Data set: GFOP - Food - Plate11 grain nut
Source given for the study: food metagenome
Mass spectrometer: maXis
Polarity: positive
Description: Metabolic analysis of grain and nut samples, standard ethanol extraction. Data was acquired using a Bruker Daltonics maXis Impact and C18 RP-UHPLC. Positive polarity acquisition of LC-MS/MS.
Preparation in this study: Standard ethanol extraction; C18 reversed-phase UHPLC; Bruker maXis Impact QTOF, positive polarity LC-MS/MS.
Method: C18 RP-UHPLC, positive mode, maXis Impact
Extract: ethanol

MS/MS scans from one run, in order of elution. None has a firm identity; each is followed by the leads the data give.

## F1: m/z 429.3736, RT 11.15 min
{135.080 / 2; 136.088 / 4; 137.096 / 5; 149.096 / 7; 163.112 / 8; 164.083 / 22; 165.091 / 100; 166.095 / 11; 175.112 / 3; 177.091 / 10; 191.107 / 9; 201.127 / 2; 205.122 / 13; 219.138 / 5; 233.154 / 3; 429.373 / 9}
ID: C29H49O2+; most likely C29H48O2 as [M+H]+. No structure assigned. Class: Prenol lipids. Confidence 0.74.
Fragment ions: m/z 137.096 C9H13O+ | m/z 149.096 C10H13O+ | m/z 163.112 C11H15O+ | m/z 164.083 C10H12O2+• | m/z 165.091 C10H13O2+ | m/z 177.091 C11H13O2+ | m/z 191.107 C12H15O2+ | m/z 205.122 C13H17O2+ | m/z 219.138 C14H19O2+ | m/z 429.373 C29H49O2+ (precursor)
Chance of each structure for C29H48O2 [M+H]+: C=C(C)CCCC(C)CCCC(C)CCCC1(C)CCc2c(C)c(O)c(C)c(C)c2O1 0.30 | C=C(C)C(CCC(C)CCCC(C)C)CCC1(C)CCc2c(C)c(O)c(C)c(C)c2O1 0.03 | none of these 0.67

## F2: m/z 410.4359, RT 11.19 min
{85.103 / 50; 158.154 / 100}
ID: Ion formula probably C27H56NO+. A better scan would help confirm this. Confidence 0.82.
Fragment ions: m/z 158.154 C9H20NO+
Chance of each structure for C27H55NO [M+H]+: 1-aminoheptacos-3-en-2-ol, CCCCCCCCCCCCCCCCCCCCCCCC=CC(O)CN 0.16 | none of these 0.84

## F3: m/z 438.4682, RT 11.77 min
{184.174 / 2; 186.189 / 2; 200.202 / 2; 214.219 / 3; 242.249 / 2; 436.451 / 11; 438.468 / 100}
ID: Ion formula probably C29H60NO+. A better scan would help confirm this.

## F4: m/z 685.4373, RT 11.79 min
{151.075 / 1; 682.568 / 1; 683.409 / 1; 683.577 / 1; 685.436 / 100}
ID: Composition C42H63NaO4P+; not identified further. Another ion of the same compound would help confirm this.

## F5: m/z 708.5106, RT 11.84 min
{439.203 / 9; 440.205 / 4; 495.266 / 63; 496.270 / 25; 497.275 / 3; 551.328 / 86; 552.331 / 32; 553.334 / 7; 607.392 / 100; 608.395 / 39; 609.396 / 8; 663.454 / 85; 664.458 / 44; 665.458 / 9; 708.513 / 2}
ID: Losses from the precursor: C2H7N to 663.454. Formula candidates: C46H66N3O3+ 0.11.

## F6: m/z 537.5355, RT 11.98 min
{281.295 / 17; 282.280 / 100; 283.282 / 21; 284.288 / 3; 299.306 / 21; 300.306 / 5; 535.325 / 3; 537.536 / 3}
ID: Tentatively N-[2-(hexadecanoylamino)ethyl]hexadecanamide, CCCCCCCCCCCCCCCC(=O)NCCNC(=O)CCCCCCCCCCCCCCC or a related isomer (C34H68N2O2, [M+H]+). Class: Fatty Acyls. Confidence 0.68.
Fragment ions: m/z 281.295 C18H37N2+ | m/z 282.280 C18H36NO+ | m/z 299.306 C18H39N2O+ | m/z 537.536 C34H69N2O2+ (precursor)
Chance of each structure for C34H68N2O2 [M+H]+: N-[2-(hexadecanoylamino)ethyl]hexadecanamide, CCCCCCCCCCCCCCCC(=O)NCCNC(=O)CCCCCCCCCCCCCCC 0.68 | none of these 0.32

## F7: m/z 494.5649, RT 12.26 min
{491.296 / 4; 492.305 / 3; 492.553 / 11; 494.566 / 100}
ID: Composition C34H72N+; not identified further.

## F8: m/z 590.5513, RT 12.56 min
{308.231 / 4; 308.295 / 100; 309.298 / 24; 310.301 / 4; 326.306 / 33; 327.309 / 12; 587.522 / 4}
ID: Tentatively 2-[(9Z)-octadecenoylamino]ethyl (9Z)-octadecenoate, CCCCCCCCC=CCCCCCCCC(=O)NCCOC(=O)CCCCCCCC=CCCCCCCCC or a related isomer (C38H71NO3, [M+H]+). Class: Fatty Acyls. Confidence 0.61.
Fragment ions: m/z 308.295 C20H38NO+ | m/z 326.306 C20H40NO2+
Chance of each structure for C38H71NO3 [M+H]+: 2-[(9Z)-octadecenoylamino]ethyl (9Z)-octadecenoate, CCCCCCCCC=CCCCCCCCC(=O)NCCOC(=O)CCCCCCCC=CCCCCCCCC 0.61 | none of these 0.39

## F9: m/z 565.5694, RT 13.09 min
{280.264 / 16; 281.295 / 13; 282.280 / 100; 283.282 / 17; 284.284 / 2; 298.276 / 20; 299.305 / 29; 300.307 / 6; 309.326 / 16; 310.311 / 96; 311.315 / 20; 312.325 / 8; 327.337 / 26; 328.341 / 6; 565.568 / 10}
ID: [M+H]+ of C36H72N2O2; probably N-[2-(hexadecanoylamino)ethyl]octadecanamide, CCCCCCCCCCCCCCCCCC(=O)NCCNC(=O)CCCCCCCCCCCCCCC or a near isomer. Class: Fatty Acyls. Confidence 0.72.
Fragment ions: m/z 280.264 C18H34NO+ | m/z 281.295 C18H37N2+ | m/z 282.280 C18H36NO+ | m/z 299.305 C18H39N2O+ | m/z 309.326 C20H41N2+ | m/z 310.311 C20H40NO+ | m/z 327.337 C20H43N2O+ | m/z 565.568 C36H73N2O2+ (precursor)
Chance of each structure for C36H72N2O2 [M+H]+: N-[2-(hexadecanoylamino)ethyl]octadecanamide, CCCCCCCCCCCCCCCCCC(=O)NCCNC(=O)CCCCCCCCCCCCCCC 0.72 | none of these 0.28

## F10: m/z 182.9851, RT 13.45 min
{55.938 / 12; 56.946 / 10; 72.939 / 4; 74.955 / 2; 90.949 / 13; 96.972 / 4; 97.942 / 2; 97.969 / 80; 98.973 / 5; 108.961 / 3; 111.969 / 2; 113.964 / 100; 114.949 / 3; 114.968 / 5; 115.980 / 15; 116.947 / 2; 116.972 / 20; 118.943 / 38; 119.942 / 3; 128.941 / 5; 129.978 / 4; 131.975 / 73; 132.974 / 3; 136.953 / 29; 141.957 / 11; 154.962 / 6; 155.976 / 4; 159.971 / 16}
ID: Reads as inorganic or metal-containing ion. Confidence 0.80.
